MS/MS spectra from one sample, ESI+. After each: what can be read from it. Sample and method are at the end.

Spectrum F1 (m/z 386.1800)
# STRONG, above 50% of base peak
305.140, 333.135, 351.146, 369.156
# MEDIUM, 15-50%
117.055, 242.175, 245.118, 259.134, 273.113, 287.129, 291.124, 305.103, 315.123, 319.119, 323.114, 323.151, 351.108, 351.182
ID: Likely formula C18H24O8 ([M+NH4]+, ion C18H28NO8+). Observed at 291 s.

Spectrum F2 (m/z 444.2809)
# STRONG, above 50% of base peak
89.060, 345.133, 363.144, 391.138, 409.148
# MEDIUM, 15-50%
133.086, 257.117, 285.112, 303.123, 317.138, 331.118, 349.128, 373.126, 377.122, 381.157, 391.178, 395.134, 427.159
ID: Composition C19H42NO10+; not identified further. Some main peaks are unassigned, so the spectrum may be mixed. Observed at 292 s.

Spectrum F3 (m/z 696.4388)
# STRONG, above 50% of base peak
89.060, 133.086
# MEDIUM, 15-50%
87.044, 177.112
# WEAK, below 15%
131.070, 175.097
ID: Peaks explained: 177.112 C8H17O4+, 133.086 C6H13O3+, 131.070 C6H11O3+, 89.060 C4H9O2+, 87.044 C4H7O2+. [M+NH4]+ of C30H62O16, probably HO-PEG15-OH, OCCOCCOCCOCCOCCOCCOCCOCCOCCOCCOCCOCCOCCOCCOCCO. Class: Organooxygen compounds. Observed at 293 s.
Chance of each structure for C30H62O16 [M+NH4]+: 0.89 HO-PEG15-OH, OCCOCCOCCOCCOCCOCCOCCOCCOCCOCCOCCOCCOCCOCCOCCO | 0.11 none of these

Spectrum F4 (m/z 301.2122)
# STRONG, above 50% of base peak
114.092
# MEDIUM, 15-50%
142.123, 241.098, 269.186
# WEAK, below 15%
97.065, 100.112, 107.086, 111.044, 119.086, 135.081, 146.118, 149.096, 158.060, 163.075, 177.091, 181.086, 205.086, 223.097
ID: Mass differences fit CH4O to 269.186. Main product ions: 142.123 C8H16NO+, 114.092 C6H12NO+. Likely formula C15H28N2O4 ([M+H]+, ion C15H29N2O4+). Observed at 294 s.

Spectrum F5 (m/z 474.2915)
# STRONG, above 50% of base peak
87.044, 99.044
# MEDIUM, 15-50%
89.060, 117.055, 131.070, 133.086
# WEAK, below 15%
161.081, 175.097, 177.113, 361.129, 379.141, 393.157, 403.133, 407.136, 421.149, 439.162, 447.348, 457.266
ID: [M+NH4]+ of C20H40O11; a weak lead is COC(=O)CCOCCOCCOCCOCCOCCOCCOCCOCCO or something close to it. Observed at 294 s.
Chance of each structure for C20H40O11 [M+NH4]+: 0.16 COC(=O)CCOCCOCCOCCOCCOCCOCCOCCOCCO | 0.84 none of these

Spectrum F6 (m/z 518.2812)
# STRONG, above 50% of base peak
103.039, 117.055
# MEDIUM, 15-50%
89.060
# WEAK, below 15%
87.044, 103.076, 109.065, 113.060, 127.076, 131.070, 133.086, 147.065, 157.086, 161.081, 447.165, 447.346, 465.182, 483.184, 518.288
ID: Fragment formulas: 161.081 C7H13O4+, 133.086 C6H13O3+, 127.076 C7H11O2+, 117.055 C5H9O3+, 103.039 C4H7O3+, 89.060 C4H9O2+. [M+NH4]+ of C21H40O13; best candidate, uncertain: COC(=O)COCCOCCOCCOCCOCCOCCOCCOCCOCC(=O)O. Class: Carboxylic acids and derivatives. Observed at 294 s.
Chance of each structure for C21H40O13 [M+NH4]+: 0.65 COC(=O)COCCOCCOCCOCCOCCOCCOCCOCCOCC(=O)O | 0.35 none of these

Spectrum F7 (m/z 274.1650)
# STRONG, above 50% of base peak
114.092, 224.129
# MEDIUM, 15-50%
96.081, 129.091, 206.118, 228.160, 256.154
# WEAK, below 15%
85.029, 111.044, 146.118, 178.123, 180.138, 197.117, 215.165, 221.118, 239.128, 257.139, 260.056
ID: Mass differences fit H2O to 256.154, CH2O2 to 228.160. [M+H]+ of C13H23NO5; best candidate, uncertain: 6-[(6-methoxy-6-oxohexyl)amino]-6-oxohexanoic acid, COC(=O)CCCCCNC(=O)CCCCC(=O)O. Class: Fatty Acyls. Observed at 295 s.
Chance of each structure for C13H23NO5 [M+H]+: 0.65 6-[(6-methoxy-6-oxohexyl)amino]-6-oxohexanoic acid, COC(=O)CCCCCNC(=O)CCCCC(=O)O | 0.35 none of these

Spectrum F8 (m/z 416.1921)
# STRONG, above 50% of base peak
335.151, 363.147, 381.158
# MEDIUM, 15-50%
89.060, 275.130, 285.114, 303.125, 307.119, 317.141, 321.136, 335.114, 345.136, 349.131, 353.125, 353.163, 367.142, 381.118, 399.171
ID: Composition C19H30NO9+; not identified further. This scan alone may not settle the call. Observed at 295 s.

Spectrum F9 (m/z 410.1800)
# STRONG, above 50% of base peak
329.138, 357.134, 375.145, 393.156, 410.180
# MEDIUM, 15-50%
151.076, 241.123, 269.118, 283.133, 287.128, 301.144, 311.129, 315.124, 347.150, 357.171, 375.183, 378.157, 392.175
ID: Likely formula C20H24O8 ([M+NH4]+, ion C20H28NO8+). Observed at 296 s.

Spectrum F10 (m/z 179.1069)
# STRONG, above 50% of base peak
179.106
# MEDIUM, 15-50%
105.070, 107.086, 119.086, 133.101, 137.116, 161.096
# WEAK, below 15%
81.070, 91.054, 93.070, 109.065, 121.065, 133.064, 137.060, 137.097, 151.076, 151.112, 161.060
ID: Mass differences fit H2O to 161.096, C2H2O to 137.097, CH2O2 to 133.101, C2H4O2 to 119.086. Likely formula C11H14O2 ([M+H]+, ion C11H15O2+). Observed at 297 s.
Chance of each structure: 0.19 Loliolide, CC1(C)CC(O)CC2(C)OC(=O)C=C12 as [M+H-H2O]+ | 0.04 4a,7-dimethyl-6,8a-dihydro-5H-chromen-2-one, CC1=CC2OC(=O)C=CC2(C)CC1 as [M+H]+ | 0.77 none of these

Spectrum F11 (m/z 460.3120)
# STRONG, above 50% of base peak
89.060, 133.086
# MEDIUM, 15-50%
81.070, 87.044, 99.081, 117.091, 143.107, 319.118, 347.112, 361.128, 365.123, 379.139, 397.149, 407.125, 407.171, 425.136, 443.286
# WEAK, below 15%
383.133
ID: Mass differences fit NH3 to 443.286. Tentative composition C20H46NO10+. Observed at 297 s.
Chance of each structure for C20H42O10 [M+NH4]+: 0.13 PEG-10EO, CCOCCOCCOCCOCCOCCOCCOCCOCCOCCO | 0.87 none of these

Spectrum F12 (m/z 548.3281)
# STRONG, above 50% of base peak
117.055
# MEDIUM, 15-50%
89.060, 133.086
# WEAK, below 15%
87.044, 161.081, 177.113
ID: Fragment formulas: 133.086 C6H13O3+, 117.055 C5H9O3+, 89.060 C4H9O2+. [M+NH4]+ of C23H46O13, probably COC(=O)COCCOCCOCCOCCOCCOCCOCCOCCOCCOCCO. Class: Carboxylic acids and derivatives. Observed at 298 s.
Chance of each structure for C23H46O13 [M+NH4]+: 0.73 COC(=O)COCCOCCOCCOCCOCCOCCOCCOCCOCCOCCO | 0.04 O=C(O)CCOCCOCCOCCOCCOCCOCCOCCOCCOCCOCCO | 0.23 none of these

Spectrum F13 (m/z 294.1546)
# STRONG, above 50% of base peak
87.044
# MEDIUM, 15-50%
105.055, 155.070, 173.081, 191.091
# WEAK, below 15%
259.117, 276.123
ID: [M+NH4]+ of C12H20O7; best candidate, uncertain: 3R-[3R-(3R-Hydroxybutyryloxy)-butyryloxy)buteric acid, CC(O)CC(=O)OC(C)CC(=O)OC(C)CC(=O)O. Class: Carboxylic acids and derivatives. Observed at 298 s.
Chance of each structure for C12H20O7 [M+NH4]+: 0.70 3R-[3R-(3R-Hydroxybutyryloxy)-butyryloxy)buteric acid, CC(O)CC(=O)OC(C)CC(=O)OC(C)CC(=O)O | 0.30 none of these

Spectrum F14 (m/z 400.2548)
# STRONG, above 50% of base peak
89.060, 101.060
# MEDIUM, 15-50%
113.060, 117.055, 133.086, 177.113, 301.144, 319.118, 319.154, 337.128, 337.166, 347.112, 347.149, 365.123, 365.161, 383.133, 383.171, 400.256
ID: Composition C17H38NO9+; not identified further. This scan alone may not settle the call. Some main peaks are unassigned, so the spectrum may be mixed. Observed at 298 s.

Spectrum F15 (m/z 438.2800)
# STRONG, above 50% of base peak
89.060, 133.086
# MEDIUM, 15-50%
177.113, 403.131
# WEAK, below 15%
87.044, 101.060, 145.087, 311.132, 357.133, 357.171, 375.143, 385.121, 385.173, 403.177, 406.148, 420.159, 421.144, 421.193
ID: Low-mass fragments fit 133.086 C6H13O3+, 101.060 C5H9O2+, 89.060 C4H9O2+, 87.044 C4H7O2+. Possible markers: 133.086 (polyethylene glycol unit), 89.060 (polyethylene glycol unit). No confident formula. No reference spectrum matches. Observed at 299 s.

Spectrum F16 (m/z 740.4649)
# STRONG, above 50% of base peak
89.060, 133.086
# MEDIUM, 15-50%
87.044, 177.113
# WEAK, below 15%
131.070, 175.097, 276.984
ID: Fragment formulas: 133.086 C6H13O3+, 89.060 C4H9O2+. [M+NH4]+ of C32H66O17, probably HO-PEG16-OH, OCCOCCOCCOCCOCCOCCOCCOCCOCCOCCOCCOCCOCCOCCOCCOCCO. Class: Organooxygen compounds. Observed at 300 s.
Chance of each structure for C32H66O17 [M+NH4]+: 0.83 HO-PEG16-OH, OCCOCCOCCOCCOCCOCCOCCOCCOCCOCCOCCOCCOCCOCCOCCOCCO | 0.17 none of these

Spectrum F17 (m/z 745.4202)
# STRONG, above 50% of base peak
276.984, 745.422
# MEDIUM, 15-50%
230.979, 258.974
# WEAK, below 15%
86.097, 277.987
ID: Tentative composition C32H66NaO17+. This ion alone may not settle the call. Observed at 301 s.

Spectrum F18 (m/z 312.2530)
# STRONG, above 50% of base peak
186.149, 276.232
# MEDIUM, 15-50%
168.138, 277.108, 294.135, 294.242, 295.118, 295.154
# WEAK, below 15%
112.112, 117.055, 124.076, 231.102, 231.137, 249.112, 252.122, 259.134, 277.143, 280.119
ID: Mass differences fit H2O to 294.242, 2 H2O to 276.232. Fragments: 294.242 C18H32NO2+, 276.232 C18H30NO+, 186.149 C10H20NO2+. Likely formula C18H33NO3 ([M+H]+, ion C18H34NO3+). Observed at 302 s.

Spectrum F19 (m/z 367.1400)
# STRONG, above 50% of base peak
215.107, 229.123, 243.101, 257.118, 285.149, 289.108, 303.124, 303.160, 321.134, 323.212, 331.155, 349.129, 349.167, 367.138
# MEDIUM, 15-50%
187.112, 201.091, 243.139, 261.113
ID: Mass differences fit H2O to 349.129, CH2O2 to 321.134, CH2O2 + H2O to 303.124. Likely formula C18H22O8 ([M+H]+, ion C18H23O8+). Observed at 302 s.

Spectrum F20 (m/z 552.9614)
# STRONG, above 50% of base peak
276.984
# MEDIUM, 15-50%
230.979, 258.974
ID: Reads as inorganic or metal-containing ion. Observed at 303 s.

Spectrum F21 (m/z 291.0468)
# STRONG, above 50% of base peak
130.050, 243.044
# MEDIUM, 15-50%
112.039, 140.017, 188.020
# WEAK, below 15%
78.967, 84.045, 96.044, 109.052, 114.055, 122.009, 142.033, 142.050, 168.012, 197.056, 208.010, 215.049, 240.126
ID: Mass differences fit CH4S to 243.044. Likely formula C10H14N2O4S2 ([M+H]+, ion C10H15N2O4S2+). Class: Carboxylic acids and derivatives. Observed at 304 s.

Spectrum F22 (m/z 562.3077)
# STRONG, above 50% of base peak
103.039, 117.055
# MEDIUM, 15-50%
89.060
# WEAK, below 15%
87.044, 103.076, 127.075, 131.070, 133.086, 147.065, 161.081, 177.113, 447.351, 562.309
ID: [M+NH4]+ of C23H44O14; best candidate, uncertain: COC(=O)COCCOCCOCCOCCOCCOCCOCCOCCOCCOCC(=O)O. Class: Carboxylic acids and derivatives. Observed at 304 s.
Chance of each structure for C23H44O14 [M+NH4]+: 0.62 COC(=O)COCCOCCOCCOCCOCCOCCOCCOCCOCCOCC(=O)O | 0.38 none of these

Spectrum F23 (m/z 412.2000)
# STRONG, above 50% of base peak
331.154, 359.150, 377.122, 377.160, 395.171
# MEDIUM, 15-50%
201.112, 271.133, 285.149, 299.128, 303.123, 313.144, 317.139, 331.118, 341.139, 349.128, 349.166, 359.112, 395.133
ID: No confident formula. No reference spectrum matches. Observed at 305 s.

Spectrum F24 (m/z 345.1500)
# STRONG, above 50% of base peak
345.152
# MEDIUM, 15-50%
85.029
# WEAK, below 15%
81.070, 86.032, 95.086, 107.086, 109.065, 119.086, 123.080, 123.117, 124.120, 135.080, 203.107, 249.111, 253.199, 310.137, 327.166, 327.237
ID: Low-mass fragments fit 123.117 C9H15+, 119.086 C9H11+, 107.086 C8H11+, 85.029 C4H5O2+, 81.070 C6H9+. No confident formula. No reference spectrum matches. Observed at 307 s.

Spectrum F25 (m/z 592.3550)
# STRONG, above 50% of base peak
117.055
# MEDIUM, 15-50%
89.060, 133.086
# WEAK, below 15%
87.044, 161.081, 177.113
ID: [M+NH4]+ of C25H50O14, probably COC(=O)COCCOCCOCCOCCOCCOCCOCCOCCOCCOCCOCCO. Class: Carboxylic acids and derivatives. Observed at 307 s.
Chance of each structure for C25H50O14 [M+NH4]+: 0.74 COC(=O)COCCOCCOCCOCCOCCOCCOCCOCCOCCOCCOCCO | 0.26 none of these

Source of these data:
Source given for the study: environmental samples
MS platform: Q Exactive
Sample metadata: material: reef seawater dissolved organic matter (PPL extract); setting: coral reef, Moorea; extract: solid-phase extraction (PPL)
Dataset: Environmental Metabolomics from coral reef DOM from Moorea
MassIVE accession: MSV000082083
